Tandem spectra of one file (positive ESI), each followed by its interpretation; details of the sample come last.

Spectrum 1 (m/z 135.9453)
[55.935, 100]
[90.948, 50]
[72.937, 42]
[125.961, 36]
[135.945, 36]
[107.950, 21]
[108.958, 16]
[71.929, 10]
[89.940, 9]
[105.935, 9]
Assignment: Likely inorganic or metal-containing ion. Observed at 2.4 min.

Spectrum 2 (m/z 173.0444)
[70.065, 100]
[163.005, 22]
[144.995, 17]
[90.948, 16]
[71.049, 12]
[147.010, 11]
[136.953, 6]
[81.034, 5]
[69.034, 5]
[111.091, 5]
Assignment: Fragments with one fitting formula: 81.034 C5H5O+, 71.049 C4H7O+. Observed at 2.4 min.

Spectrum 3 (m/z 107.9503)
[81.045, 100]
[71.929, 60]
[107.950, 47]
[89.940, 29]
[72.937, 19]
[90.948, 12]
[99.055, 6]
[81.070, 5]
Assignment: Likely inorganic or metal-containing ion. Observed at 2.4 min.

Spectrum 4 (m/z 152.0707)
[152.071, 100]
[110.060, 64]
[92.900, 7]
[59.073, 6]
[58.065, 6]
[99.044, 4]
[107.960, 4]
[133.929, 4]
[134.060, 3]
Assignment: Likely Acetaminophen, CC(=O)Nc1ccc(O)cc1 (C8H9NO2, [M+H]+). Observed at 2.4 min.
Possible structures for C8H9NO2 [M+H]+ (probability): Acetaminophen, CC(=O)Nc1ccc(O)cc1 70%; other 30%
Peak formulas, by exact mass: 99.044 C5H7O2+; 110.060 C6H8NO+; 134.060 C8H8NO+; 152.071 precursor

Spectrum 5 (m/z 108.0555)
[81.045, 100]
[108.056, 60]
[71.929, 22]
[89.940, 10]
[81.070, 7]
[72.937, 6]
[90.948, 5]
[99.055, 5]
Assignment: Ion C5H6N3+, likely [M+H]+ of C5H5N3; structure open. Observed at 2.4 min.
Possible structures for C5H5N3 [M+H]+ (probability): 2-(1H-pyrazol-5-yl)acetonitrile, N#CCc1ccn[nH]1 7%; 2-(1H-imidazol-5-yl)acetonitrile, N#CCc1cnc[nH]1 7%; other 86%
Peak formulas, by exact mass: 81.045 C4H5N2+; 108.056 precursor

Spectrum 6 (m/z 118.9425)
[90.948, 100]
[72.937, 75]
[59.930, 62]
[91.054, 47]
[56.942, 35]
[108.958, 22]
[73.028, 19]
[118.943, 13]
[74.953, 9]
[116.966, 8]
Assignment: Likely inorganic or metal-containing ion. Observed at 2.4 min.

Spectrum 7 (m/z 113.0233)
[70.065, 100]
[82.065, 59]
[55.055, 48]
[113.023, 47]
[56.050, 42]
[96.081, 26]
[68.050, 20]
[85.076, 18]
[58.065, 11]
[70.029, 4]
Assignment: Unknown. Observed at 2.4 min.

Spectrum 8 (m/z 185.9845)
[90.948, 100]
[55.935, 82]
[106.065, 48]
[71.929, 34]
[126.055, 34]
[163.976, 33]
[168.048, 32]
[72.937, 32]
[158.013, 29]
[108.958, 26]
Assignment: Likely inorganic or metal-containing ion. Observed at 2.4 min.

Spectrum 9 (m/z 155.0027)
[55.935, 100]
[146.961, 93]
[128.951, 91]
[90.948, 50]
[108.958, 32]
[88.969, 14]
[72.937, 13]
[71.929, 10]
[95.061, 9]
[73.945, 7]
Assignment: Likely inorganic or metal-containing ion. Observed at 2.4 min.

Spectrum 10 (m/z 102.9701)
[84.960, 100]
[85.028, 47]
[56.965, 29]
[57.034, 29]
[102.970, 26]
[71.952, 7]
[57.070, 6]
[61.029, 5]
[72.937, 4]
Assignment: Likely inorganic or metal-containing ion. Observed at 2.4 min.

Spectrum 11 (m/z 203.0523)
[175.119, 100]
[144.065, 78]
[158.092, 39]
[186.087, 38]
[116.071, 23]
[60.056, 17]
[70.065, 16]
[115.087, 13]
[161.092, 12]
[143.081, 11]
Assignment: No annotation. Observed at 2.4 min.

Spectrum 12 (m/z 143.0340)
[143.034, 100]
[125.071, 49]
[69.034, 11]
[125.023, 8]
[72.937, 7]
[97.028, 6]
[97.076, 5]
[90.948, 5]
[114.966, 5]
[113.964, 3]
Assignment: Ion C6H7O4+, likely [M+H]+ of C6H6O4; structure open. Observed at 2.4 min.

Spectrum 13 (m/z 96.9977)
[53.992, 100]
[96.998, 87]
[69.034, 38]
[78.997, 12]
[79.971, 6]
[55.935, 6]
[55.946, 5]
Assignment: Precursor loses HNCO to 53.992. Observed at 2.4 min.

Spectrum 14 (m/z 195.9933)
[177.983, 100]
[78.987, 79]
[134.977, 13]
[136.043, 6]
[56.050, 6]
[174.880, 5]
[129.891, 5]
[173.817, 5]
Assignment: Likely inorganic or metal-containing ion. Observed at 2.4 min.

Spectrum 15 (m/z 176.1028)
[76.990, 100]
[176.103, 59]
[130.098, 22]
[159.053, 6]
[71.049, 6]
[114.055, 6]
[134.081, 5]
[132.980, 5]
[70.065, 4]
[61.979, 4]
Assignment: The ion is C6H14N3O3+. Much of the strong signal is not assigned to this ion. Observed at 2.4 min.

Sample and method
Source: Homo sapiens
Method: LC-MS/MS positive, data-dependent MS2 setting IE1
Material: plasma
Title: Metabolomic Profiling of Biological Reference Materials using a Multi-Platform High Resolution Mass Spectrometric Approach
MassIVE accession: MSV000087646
